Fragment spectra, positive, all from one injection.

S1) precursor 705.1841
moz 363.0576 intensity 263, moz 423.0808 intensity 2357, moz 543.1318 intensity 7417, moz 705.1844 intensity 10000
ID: C27H38NaO20+; most likely C27H38O20 as [M+Na]+. No structure assigned. This scan alone may not settle the call. (p = 0.87). tR 1.8 min.
Peak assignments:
- 705.1844: precursor
- 543.1318: C21H28NaO15+

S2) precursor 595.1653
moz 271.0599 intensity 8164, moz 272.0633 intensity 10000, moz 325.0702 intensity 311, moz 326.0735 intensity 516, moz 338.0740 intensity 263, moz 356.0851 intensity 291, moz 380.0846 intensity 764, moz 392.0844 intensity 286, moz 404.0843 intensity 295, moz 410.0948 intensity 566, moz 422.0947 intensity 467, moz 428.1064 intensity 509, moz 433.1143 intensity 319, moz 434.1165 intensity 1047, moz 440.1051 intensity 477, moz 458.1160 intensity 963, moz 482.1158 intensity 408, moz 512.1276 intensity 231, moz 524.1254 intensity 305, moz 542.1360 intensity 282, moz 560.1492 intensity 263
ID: Tentative composition C27H31O15+. (p = 0.77). tR 3.3 min.
Peak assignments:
- 271.0599: C15H11O5+

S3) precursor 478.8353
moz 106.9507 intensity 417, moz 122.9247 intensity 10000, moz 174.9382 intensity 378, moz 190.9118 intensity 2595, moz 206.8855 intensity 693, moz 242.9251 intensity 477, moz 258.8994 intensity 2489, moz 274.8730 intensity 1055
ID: Reads as inorganic or metal-containing ion. (p = 0.80). tR 1.8 min.

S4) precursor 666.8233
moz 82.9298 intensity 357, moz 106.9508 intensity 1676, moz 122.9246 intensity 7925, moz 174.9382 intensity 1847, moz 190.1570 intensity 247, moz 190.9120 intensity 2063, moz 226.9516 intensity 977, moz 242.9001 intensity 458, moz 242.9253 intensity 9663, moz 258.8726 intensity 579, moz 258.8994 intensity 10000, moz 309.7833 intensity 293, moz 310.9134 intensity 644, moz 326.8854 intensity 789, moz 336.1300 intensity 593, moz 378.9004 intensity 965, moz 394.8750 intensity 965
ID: Reads as inorganic or metal-containing ion. (p = 0.80). tR 1.8 min.

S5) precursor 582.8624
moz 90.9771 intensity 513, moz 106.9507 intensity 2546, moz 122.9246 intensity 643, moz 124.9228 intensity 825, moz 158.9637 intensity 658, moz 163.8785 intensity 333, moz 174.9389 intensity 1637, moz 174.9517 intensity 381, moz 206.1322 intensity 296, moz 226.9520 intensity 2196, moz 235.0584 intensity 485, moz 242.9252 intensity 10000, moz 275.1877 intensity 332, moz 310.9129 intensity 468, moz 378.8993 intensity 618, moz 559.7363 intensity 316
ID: Reads as inorganic or metal-containing ion. (p = 0.80). tR 1.8 min.

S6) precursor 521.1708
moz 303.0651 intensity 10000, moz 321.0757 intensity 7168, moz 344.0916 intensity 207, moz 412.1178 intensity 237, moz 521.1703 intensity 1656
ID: Formula candidates: C31H25N2O6+ 0.16. tR 3.2 min.

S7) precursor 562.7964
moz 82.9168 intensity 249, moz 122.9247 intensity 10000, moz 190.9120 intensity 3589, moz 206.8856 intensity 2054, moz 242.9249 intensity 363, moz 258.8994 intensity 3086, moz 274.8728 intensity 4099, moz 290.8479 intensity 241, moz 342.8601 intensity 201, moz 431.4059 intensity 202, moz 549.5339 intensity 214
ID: Reads as inorganic or metal-containing ion. (p = 0.80). tR 1.8 min.

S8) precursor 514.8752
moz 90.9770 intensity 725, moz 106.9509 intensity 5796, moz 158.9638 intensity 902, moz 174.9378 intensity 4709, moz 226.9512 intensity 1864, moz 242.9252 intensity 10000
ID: Reads as inorganic or metal-containing ion. (p = 0.80). tR 1.8 min.

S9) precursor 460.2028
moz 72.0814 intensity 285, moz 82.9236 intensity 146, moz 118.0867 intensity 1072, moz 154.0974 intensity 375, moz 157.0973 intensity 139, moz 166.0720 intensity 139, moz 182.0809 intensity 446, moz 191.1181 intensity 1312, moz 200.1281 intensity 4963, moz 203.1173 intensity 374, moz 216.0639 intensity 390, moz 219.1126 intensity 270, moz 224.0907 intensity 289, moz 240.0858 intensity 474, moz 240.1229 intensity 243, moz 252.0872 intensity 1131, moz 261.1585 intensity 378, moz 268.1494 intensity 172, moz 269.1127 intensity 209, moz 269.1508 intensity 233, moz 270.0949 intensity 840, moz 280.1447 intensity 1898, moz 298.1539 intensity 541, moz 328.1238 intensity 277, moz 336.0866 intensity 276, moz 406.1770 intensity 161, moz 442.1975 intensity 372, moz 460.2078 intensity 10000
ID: By mass alone: 154.0974 C7H12N3O+, 118.0867 C5H12NO2+, 72.0814 C4H10N+. tR 1.9 min.

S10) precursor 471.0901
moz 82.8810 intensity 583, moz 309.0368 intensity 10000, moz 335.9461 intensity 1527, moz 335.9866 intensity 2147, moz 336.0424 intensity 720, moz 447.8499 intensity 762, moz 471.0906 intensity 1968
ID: Tentative composition C21H20NaO11+. (p = 0.88). tR 3.0 min.
Structure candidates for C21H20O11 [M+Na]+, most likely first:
- Maritimetin-6-O-glucoside, O=C1C(=Cc2ccc(O)c(O)c2)Oc2c1ccc(OC1OC(CO)C(O)C(O)C1O)c2O, p=0.11
- aureusidin 6-O-beta-glucoside, O=C1C(=Cc2ccc(O)c(O)c2)Oc2cc(OC3OC(CO)C(O)C(O)C3O)cc(O)c21, p=0.04
- not listed, p=0.85
Peak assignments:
- 471.0906: precursor
- 309.0368: C15H10NaO6+

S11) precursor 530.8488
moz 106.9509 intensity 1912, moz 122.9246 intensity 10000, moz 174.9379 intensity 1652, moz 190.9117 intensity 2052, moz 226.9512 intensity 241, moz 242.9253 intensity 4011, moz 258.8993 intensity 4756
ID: Reads as inorganic or metal-containing ion. (p = 0.80). tR 1.8 min.

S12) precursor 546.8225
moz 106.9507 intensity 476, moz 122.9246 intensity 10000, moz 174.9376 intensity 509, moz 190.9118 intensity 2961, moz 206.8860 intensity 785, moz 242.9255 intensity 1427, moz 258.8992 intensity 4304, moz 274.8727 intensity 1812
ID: Reads as inorganic or metal-containing ion. (p = 0.80). tR 1.8 min.

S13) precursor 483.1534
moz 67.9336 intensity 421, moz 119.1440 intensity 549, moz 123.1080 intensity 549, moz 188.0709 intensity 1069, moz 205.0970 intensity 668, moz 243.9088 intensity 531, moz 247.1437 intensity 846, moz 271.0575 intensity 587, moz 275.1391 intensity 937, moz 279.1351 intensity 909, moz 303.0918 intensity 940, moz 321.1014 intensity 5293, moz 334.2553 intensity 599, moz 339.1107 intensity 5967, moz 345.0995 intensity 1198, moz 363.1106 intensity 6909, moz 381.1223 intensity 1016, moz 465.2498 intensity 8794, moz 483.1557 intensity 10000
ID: Losses from the precursor: C6H10O5 to 321.1014, C6H12O6 to 303.0918. tR 3.4 min.

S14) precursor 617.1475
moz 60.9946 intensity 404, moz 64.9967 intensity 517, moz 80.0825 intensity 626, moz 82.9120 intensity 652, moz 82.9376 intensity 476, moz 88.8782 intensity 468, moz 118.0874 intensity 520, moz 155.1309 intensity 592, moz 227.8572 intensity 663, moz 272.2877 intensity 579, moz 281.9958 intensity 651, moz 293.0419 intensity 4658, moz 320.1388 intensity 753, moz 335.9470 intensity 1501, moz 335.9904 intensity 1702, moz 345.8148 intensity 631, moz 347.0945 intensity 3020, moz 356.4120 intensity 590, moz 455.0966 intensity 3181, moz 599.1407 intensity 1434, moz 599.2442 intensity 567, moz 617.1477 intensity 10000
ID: C27H30NaO15+; most likely C27H30O15 as [M+Na]+. No structure assigned. (p = 0.72). tR 2.9 min.
Structure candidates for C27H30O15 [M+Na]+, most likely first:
- apigenin-7-O-gentiobioside, O=c1cc(-c2ccc(O)cc2)oc2cc(OC3OC(COC4OC(CO)C(O)C(O)C4O)C(O)C(O)C3O)cc(O)c12, p=0.11
- O=c1c(-c2ccc(O)cc2)coc2cc(OC3OC(CO)C(O)C(O)C3O)cc(OC3OC(CO)C(O)C(O)C3O)c12, p=0.05
- genistin 7-gentiobioside, O=c1c(-c2ccc(O)cc2)coc2cc(OC3OC(COC4OC(CO)C(O)C(O)C4O)C(O)C(O)C3O)cc(O)c12, p=0.05
- not listed, p=0.79
Peak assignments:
- 617.1477: precursor
- 599.1407: C27H28NaO14+ (H2O lost)
- 347.0945: C12H20NaO10+
- 320.1388: C19H21NaO3+•
- 293.0419: C15H10NaO5+

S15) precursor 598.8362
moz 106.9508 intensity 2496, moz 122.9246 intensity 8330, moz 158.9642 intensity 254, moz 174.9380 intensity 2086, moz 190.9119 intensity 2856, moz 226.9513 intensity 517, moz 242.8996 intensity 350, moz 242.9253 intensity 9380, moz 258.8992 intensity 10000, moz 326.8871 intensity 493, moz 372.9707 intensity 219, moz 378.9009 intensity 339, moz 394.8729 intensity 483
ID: Reads as inorganic or metal-containing ion. (p = 0.80). tR 1.8 min.

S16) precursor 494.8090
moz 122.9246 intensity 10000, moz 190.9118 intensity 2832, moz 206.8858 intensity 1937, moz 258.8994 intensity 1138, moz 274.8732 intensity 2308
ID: Reads as inorganic or metal-containing ion. (p = 0.80). tR 1.8 min.

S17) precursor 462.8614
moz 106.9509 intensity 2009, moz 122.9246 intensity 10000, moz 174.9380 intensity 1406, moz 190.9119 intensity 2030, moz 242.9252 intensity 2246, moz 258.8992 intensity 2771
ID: Reads as inorganic or metal-containing ion. (p = 0.80). tR 1.8 min.

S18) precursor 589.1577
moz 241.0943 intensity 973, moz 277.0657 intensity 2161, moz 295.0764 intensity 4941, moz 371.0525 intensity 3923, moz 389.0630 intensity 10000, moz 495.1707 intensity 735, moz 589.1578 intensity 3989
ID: Formula candidates: C32H26N2NaO8+ 0.13. tR 3.2 min.

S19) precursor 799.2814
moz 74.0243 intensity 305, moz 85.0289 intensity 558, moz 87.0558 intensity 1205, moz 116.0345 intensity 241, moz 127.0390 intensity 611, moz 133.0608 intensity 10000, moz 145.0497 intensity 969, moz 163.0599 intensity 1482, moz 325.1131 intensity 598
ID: By mass alone: 87.0558 C3H7N2O+, 85.0289 C4H5O2+. tR 1.8 min.

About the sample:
Source: Thermopsis montana
Instrument: Orbitrap Fusion
Study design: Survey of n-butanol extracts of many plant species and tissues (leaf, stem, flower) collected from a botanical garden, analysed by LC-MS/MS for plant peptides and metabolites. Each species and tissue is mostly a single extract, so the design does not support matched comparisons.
Setting: botanical garden, adult live plants
Study: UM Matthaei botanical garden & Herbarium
